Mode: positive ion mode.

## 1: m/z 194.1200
194.1175 100 C11H16NO2+ precursor
167.0338 21
165.0183 2
153.0550 5
148.0755 3 C9H10NO+ (loss of C2H6O)
135.0440 68 C8H7O2+ (loss of C3H9N)
125.0597 2
121.0287 11 C7H5O2+ (loss of C4H11N)
111.9686 2
107.0489 5 C7H7O+ (loss of C4H9NO)
93.0335 1
67.0547 2
58.0656 23 C3H8N+
Call: Likely formula C11H15NO2 ([M+H]+, ion C11H16NO2+). Estimated probability 0.82. Retention time: 35 s.
Chance of each structure for C11H15NO2 [M+H]+: Butyl 4-aminobenzoate, CCCCOC(=O)c1ccc(N)cc1: 0.19; pentyl pyridine-4-carboxylate, CCCCCOC(=O)c1ccncc1: 0.04; none of these: 0.77

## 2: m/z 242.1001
242.0998 100 C9H17NNaO5+ precursor
224.0897 13 C9H15NNaO4+ (loss of H2O)
192.0656 1
171.0635 1 C6H12NaO4+ (loss of C3H5NO)
153.0522 9 C6H10NaO3+ (loss of C3H7NO2)
143.9243 1
112.0369 12 C3H7NNaO2+
74.0602 1 C3H8NO+
58.9842 1
Call: [M+Na]+ of C9H17NO5, probably pantothenic acid, CC(C)(CO)C(O)C(=O)NCCC(=O)O. Estimated probability 0.85. Retention time: 33 s.
Chance of each structure for C9H17NO5 [M+Na]+: pantothenic acid, CC(C)(CO)C(O)C(=O)NCCC(=O)O: 0.85; none of these: 0.15

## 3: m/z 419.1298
419.1311 13 C16H23N2O11+ precursor
373.1254 9
355.1566 3
355.1139 70 C15H19N2O8+ (loss of CH2O2 + H2O)
337.1043 13
329.0772 2
320.0960 8
319.0921 100 C15H15N2O6+
293.1120 3
245.1129 33 C10H17N2O5+
228.0865 14 C10H14NO5+
210.0761 13 C10H12NO4+
209.0924 11 C10H13N2O3+
192.0657 35 C10H10NO3+
166.0867 2
150.0184 20 C7H4NO3+
138.0188 4
129.0181 3
128.0347 3
Call: Likely formula C16H22N2O11 ([M+H]+, ion C16H23N2O11+). Estimated probability 0.72. Retention time: 35 s.

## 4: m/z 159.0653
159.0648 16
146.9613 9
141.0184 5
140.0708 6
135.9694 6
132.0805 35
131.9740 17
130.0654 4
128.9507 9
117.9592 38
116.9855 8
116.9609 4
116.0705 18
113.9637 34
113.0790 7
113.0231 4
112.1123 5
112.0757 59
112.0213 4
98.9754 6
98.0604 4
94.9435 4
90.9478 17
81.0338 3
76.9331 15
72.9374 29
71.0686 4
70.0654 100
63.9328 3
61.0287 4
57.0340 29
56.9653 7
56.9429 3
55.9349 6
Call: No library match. Formula: undetermined. Low-mass fragments fit 57.0340 C3H5O+. Retention time: 34 s.

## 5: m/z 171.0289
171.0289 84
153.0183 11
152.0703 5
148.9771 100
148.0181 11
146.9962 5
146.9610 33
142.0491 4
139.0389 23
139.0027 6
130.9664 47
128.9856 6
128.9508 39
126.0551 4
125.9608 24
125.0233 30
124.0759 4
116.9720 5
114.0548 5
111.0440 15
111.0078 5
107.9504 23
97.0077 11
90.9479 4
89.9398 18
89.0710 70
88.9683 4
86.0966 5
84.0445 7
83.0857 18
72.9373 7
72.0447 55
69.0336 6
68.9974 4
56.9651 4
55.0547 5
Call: Ion formula probably C7H7O5+. Much of the strong signal is not assigned to this ion. Retention time: 32 s.

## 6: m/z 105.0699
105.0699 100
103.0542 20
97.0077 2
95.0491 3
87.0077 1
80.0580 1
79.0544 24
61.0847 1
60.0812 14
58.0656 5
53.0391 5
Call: The ion is C8H9+. May be an in-source fragment. Retention time: 41 s.

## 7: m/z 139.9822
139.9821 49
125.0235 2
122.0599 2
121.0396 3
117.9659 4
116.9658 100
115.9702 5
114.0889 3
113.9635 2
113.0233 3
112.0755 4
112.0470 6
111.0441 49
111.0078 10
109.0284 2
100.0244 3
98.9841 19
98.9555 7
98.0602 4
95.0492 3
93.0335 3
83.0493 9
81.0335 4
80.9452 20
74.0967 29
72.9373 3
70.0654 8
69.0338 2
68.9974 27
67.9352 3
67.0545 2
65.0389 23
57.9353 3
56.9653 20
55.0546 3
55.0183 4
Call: Likely inorganic or metal-containing ion. This scan alone may not settle the call. Estimated probability 0.78. Retention time: 35 s.

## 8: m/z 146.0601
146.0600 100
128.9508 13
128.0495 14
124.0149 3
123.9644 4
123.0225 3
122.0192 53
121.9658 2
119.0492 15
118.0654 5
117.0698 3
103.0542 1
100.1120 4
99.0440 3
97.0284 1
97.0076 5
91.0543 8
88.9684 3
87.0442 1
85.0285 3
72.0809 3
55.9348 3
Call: The ion is C9H8NO+. Retention time: 42 s.

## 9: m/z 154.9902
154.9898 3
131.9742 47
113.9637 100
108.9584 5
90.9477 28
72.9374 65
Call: Likely inorganic or metal-containing ion. Estimated probability 0.80. Retention time: 34 s.

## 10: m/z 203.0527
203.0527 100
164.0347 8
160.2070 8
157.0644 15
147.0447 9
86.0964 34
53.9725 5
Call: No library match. Formula: undetermined. Low-mass fragments fit 157.0644 C11H9O+. Retention time: 40 s.

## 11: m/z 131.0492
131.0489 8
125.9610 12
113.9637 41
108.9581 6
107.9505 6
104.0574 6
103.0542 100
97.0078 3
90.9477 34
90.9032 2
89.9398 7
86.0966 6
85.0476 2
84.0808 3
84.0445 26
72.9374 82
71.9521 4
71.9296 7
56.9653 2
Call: The ion is C9H7O+. Much of the strong signal is not assigned to this ion. Retention time: 31 s.

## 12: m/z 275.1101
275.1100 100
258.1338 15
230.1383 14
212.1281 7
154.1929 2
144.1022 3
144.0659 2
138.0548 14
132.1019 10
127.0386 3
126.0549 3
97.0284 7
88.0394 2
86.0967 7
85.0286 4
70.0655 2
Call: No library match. Formula: undetermined. Low-mass fragments fit 144.1022 C7H14NO2+, 144.0659 C6H10NO3+, 138.0548 C7H8NO2+, 132.1019 C6H14NO2+, 126.0549 C6H8NO2+, 97.0284 C5H5O2+, 88.0394 C3H6NO2+, 86.0967 C5H12N+, 85.0286 C4H5O2+, 70.0655 C4H8N+. Retention time: 30 s.

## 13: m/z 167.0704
167.0700 100 C9H11O3+ precursor
152.0472 3 C8H8O3+•
151.0389 4 C8H7O3+ (loss of CH4)
150.0544 1
149.0708 1
149.0434 2
148.0389 4
142.9662 2
140.0704 2
139.0210 1
138.0547 1
137.0602 1
135.0437 1
127.0388 1
125.9642 1
124.0755 1
124.0514 4 C7H8O2+•
123.0440 11 C7H7O2+ (loss of C2H4O)
122.0599 2
121.0649 2 C8H9O+ (loss of CH2O2)
121.0283 2 C7H5O2+ (loss of C2H6O)
120.9809 1
112.0756 2
109.0283 1 C6H5O2+ (loss of C3H6O)
107.0492 5 C7H7O+ (loss of C2H4O2)
106.0413 3 C7H6O+•
102.9702 3
97.0284 1 C5H5O2+ (loss of C4H6O)
95.0489 1 C6H7O+ (loss of C3H4O2)
94.0649 2
84.9598 16
81.0336 1 C5H5O+ (loss of C4H6O2)
79.0545 3 C6H7+ (loss of C3H4O3)
78.0466 3 C6H6+•
74.0239 1
67.0544 1
Call: The ion is C9H11O3+. May be an in-source fragment. Estimated probability 0.99. Retention time: 28 s.

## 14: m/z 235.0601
235.0602 63 C12H11O5+ precursor
217.0510 6
199.0389 8 C12H7O3+ (loss of 2 H2O)
193.9295 5
189.0549 56 C11H9O3+ (loss of CH2O2)
187.0385 5 C11H7O3+ (loss of CH4O2)
171.0449 15 C11H7O2+ (loss of CH2O2 + H2O)
163.0758 5 C10H11O2+ (loss of C2O3)
161.0596 73 C10H9O2+ (loss of C2H2O3)
147.0441 26 C9H7O2+ (loss of C3H4O3)
145.0649 94 C10H9O+ (loss of C2H2O4)
133.0648 100 C9H9O+
131.0495 5 C9H7O+
117.0700 23 C9H9+
107.0504 3
105.0704 5 C8H9+
103.0545 15 C8H7+
79.9115 3
Call: Likely formula C12H10O5 ([M+H]+, ion C12H11O5+). Estimated probability 0.84. Retention time: 41 s.

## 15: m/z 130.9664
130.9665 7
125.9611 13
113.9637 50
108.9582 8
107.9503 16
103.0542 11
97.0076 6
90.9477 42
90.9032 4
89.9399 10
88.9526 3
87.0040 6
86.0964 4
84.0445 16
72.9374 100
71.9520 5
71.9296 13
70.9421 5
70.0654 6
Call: Likely inorganic or metal-containing ion. Estimated probability 0.80. Retention time: 36 s.

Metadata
Source given for the study: C57BL/6N
Acquired on: Q Exactive
Study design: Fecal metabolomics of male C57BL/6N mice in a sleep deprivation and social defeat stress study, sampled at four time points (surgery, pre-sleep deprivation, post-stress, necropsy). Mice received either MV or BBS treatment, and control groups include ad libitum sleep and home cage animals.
This injection: material: rodent bedding; time: surgery; extract: methanol-water (1:1); latitude and longitude as deposited: 42.06 N, 87.67 W; method: C18 reverse phase, positive mode, Q Exactive
Title: ONR Primary - Stool
Repository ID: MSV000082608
